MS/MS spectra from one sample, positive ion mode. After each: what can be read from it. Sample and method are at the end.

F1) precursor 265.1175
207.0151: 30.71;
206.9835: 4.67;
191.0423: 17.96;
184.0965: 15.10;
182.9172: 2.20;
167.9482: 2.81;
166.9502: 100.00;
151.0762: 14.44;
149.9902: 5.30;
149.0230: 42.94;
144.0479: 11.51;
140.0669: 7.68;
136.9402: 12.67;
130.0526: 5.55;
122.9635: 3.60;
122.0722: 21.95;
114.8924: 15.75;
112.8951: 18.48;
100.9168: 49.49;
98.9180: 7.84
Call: The ion is C13H17N2O4+. A better scan would help confirm this. Retention 0.4 min.

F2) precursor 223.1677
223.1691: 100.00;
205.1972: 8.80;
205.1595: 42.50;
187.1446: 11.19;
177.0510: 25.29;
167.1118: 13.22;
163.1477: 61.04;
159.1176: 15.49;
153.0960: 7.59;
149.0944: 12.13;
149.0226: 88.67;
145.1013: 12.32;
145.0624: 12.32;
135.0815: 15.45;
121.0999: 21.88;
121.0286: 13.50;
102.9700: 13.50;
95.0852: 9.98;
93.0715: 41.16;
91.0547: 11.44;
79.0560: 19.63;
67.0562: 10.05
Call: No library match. No formula scored well. Low-mass fragments fit 163.1477 C12H19+, 95.0852 C7H11+. Retention 0.8 min.

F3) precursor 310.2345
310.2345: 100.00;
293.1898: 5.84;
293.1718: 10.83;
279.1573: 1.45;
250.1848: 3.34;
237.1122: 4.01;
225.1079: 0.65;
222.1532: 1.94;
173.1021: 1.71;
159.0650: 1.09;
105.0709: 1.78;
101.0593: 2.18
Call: The ion is C16H33NNaO3+. Another ion of the same compound would help confirm this. Retention 1.0 min.

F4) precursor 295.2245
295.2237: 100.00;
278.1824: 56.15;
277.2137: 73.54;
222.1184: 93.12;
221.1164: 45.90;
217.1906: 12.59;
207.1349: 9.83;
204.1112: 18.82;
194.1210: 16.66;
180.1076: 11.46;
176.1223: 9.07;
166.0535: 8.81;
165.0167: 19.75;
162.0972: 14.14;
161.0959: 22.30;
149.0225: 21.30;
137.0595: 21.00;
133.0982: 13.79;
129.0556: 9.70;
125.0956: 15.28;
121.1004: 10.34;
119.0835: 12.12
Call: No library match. No formula scored well. Losses from the precursor: H2O to 277.2137. Retention 0.8 min.

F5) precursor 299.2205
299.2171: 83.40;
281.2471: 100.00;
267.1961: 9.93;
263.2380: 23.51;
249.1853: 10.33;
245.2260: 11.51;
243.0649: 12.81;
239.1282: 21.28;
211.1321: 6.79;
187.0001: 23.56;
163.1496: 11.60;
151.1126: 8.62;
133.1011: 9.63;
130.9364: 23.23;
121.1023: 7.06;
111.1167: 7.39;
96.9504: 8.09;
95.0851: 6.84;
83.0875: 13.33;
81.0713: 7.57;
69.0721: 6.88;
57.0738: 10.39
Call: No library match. No formula scored well. Low-mass fragments fit 151.1126 C10H15O+, 121.1023 C9H13+, 111.1167 C8H15+, 95.0851 C7H11+. Retention 1.0 min.

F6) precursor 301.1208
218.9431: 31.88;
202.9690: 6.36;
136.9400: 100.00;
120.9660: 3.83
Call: Best ion formula, uncertain: C16H17N2O4+. A better scan would help confirm this. Some main peaks are unassigned, so the spectrum may be mixed. Retention 0.4 min.

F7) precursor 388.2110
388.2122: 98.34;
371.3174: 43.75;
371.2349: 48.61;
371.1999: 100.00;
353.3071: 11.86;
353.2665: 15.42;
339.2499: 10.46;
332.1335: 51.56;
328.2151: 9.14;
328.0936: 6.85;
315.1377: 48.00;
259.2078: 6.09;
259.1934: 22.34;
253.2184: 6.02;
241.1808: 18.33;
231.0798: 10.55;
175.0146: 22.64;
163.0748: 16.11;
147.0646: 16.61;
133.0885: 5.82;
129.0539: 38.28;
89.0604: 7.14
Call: Best ion formula, uncertain: C22H30NO5+. The call may need more than this one scan. Some main peaks are unassigned, so the spectrum may be mixed. Retention 1.0 min.

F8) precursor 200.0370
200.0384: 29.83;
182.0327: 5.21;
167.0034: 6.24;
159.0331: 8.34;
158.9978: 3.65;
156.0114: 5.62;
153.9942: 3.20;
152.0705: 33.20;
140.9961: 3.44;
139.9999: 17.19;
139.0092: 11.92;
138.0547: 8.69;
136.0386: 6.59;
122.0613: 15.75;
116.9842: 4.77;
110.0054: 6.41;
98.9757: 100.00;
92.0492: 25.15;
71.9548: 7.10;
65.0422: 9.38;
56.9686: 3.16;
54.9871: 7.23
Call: Likely iron adduct ion: FeC7H14NO2+. Estimated probability 0.64. Retention 0.5 min.

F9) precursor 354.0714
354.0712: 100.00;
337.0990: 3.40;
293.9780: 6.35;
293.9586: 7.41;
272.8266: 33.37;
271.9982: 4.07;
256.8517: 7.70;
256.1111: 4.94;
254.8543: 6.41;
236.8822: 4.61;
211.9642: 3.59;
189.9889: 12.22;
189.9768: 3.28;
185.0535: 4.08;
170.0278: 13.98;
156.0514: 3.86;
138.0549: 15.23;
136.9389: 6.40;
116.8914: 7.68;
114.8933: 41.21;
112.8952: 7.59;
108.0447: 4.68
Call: Best ion formula, uncertain: C15H14F2N3O3S+. Retention 0.4 min.

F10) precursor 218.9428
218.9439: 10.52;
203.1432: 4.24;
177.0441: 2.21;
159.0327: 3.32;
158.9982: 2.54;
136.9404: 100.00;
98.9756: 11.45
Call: Reads as inorganic or metal-containing ion. Estimated probability 0.80. Retention 0.5 min.

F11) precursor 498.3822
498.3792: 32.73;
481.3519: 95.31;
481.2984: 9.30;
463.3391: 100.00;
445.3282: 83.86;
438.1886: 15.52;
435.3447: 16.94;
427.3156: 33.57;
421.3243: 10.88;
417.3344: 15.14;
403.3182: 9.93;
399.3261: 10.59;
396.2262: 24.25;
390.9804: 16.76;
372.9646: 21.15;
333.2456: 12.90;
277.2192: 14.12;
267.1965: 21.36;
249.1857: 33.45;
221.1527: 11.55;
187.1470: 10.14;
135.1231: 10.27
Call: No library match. Ranked ion formulas (unconfirmed): C28H52NO6+ (score 0.24, explains 62%). Retention 0.8 min.

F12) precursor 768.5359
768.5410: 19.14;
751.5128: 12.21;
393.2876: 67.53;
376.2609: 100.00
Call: Best ion formula, uncertain: C42H70N7O6+. Another ion of the same compound would help confirm this. Estimated probability 0.67. Retention 0.6 min.
Peak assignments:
  768.5410 C42H70N7O6+ precursor
  751.5128 C42H67N6O6+

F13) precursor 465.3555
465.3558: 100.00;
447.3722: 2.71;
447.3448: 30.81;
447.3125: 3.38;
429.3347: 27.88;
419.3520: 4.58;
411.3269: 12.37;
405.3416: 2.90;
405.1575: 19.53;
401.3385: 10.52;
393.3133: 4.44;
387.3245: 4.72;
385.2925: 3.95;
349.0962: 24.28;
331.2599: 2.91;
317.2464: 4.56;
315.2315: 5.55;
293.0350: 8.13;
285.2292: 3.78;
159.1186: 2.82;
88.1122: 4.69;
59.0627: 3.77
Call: Best ion formula, uncertain: C28H49O5+. Estimated probability 0.67. Retention 0.9 min.
Peak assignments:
  465.3558 C28H49O5+ precursor
  447.3448 C28H47O4+
  429.3347 C28H45O3+
  419.3520 C27H47O3+
  411.3269 C28H43O2+
  401.3385 C27H45O2+
  393.3133 C28H41O+
  387.3245 C26H43O2+
  385.2925 C22H41O5+
  317.2464 C21H33O2+

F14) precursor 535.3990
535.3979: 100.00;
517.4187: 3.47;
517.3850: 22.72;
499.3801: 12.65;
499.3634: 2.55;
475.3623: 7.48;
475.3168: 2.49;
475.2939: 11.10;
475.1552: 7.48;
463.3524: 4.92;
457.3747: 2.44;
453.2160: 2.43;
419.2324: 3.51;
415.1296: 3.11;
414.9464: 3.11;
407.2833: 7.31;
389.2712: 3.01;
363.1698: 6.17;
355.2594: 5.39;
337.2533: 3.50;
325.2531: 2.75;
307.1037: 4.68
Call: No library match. No formula scored well. Losses from the precursor: H2O to 517.3850, 2 H2O to 499.3801. Retention 1.0 min.

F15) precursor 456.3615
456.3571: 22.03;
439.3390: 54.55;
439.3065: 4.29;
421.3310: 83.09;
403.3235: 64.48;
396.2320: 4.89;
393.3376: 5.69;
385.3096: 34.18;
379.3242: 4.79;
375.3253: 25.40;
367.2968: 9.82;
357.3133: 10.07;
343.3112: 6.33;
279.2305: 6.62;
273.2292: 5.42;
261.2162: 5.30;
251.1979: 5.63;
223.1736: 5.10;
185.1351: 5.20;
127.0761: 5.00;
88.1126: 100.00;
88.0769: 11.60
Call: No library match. No formula scored well. Low-mass fragments fit 127.0761 C7H11O2+, 88.1126 C5H14N+. Retention 0.9 min.

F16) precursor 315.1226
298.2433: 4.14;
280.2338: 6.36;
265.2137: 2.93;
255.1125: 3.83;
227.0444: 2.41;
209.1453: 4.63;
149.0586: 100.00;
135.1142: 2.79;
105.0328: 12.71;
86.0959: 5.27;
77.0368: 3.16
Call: Likely Diethylene glycol dibenzoate, O=C(OCCOCCOC(=O)c1ccccc1)c1ccccc1 (C18H18O5, [M+H]+). A better scan would help confirm this. Estimated probability 0.75. Retention 0.8 min.
Possible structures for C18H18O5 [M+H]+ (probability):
  Diethylene glycol dibenzoate, O=C(OCCOCCOC(=O)c1ccccc1)c1ccccc1 (0.75)
  none of these (0.25)
Peak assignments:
  149.0586 C9H9O2+ (*CCOC(=O)c1ccccc1)
  105.0328 C7H5O+ benzoyl

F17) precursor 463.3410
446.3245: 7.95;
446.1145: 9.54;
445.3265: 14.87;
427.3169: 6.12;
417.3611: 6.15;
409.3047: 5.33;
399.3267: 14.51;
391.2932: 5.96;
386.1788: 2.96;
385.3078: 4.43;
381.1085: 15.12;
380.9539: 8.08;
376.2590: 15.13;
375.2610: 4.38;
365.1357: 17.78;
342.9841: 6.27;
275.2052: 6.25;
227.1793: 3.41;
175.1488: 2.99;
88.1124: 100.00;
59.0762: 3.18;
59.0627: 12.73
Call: Best ion formula, uncertain: C28H47O5+. Retention 1.0 min.

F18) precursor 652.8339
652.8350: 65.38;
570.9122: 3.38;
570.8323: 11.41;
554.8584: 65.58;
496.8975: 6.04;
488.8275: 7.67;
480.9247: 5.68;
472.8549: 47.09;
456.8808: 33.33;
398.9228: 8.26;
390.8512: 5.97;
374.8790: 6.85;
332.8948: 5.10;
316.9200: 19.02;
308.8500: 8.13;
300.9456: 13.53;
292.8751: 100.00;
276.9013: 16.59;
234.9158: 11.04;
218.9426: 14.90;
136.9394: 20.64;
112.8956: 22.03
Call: Reads as inorganic or metal-containing ion. Estimated probability 0.80. Retention 0.4 min.

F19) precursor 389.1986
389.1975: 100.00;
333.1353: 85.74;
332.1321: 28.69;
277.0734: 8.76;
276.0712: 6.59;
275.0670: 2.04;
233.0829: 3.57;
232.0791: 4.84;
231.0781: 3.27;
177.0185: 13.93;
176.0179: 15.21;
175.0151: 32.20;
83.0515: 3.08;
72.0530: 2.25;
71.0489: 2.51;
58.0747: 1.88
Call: Best ion formula, uncertain: C21H27N2O5+. What was isolated is the M+2 isotope of that ion. Estimated probability 0.62. Retention 0.8 min.

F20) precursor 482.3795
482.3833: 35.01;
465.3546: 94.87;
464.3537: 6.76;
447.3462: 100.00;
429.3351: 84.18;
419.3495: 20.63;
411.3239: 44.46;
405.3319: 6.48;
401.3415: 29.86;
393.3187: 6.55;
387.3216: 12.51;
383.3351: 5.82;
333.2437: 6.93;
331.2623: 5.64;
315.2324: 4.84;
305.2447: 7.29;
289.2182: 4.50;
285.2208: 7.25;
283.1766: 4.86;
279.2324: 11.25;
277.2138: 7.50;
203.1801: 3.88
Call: C28H52NO5+; most likely C28H48O5 as [M+NH4]+. No structure assigned. Estimated probability 0.84. Retention 0.9 min.
Peak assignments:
  482.3833 C28H52NO5+ precursor
  465.3546 C28H49O5+
  447.3462 C28H47O4+
  429.3351 C28H45O3+
  419.3495 C27H47O3+
  411.3239 C28H43O2+
  401.3415 C27H45O2+
  305.2447 C20H33O2+
  279.2324 C18H31O2+
  277.2138 C18H29O2+

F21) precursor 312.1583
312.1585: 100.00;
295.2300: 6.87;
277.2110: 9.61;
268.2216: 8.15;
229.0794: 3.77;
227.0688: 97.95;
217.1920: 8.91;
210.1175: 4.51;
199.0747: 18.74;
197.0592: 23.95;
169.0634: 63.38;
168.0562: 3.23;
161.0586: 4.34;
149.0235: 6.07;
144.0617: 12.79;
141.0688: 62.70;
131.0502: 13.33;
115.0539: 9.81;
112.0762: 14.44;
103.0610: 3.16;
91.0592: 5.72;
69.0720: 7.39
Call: Tentatively Piperettine, O=C(C=CC=CC=Cc1ccc2c(c1)OCO2)N1CCCCC1 (C19H21NO3, [M+H]+). Estimated probability 0.70. Retention 0.8 min.
Possible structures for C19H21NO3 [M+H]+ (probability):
  Piperettine, O=C(C=CC=CC=Cc1ccc2c(c1)OCO2)N1CCCCC1 (0.70)
  none of these (0.30)
Peak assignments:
  312.1585 C19H22NO3+ precursor
  227.0688 C14H11O3+
  199.0747 C13H11O2+
  197.0592 C13H9O2+
  169.0634 C12H9O+
  161.0586 C10H9O2+
  149.0235 C8H5O3+
  141.0688 C11H9+
  131.0502 C9H7O+
  115.0539 C9H7+
  112.0762 C6H10NO+

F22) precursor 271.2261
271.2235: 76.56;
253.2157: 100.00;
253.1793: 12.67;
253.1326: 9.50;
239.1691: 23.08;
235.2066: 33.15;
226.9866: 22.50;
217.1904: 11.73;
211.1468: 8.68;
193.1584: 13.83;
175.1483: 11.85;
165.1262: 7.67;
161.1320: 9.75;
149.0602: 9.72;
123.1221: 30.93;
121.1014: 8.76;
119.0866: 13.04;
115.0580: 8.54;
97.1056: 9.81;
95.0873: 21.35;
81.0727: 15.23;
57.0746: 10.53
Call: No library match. No formula scored well. Losses from the precursor: H2O to 253.2157. Retention 0.8 min.

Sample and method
Source: Homo sapiens
Preparation in this study: Serum lipid extraction.
Material: serum
Clinical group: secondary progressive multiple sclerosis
Method: LC-QTOF positive mode
Title: Metabolomics Workbench ST000688 - GNPS - Biomarkers for different types of Multiple Scelerosis (MS) (BMS vs SPMS lipidomics)
MassIVE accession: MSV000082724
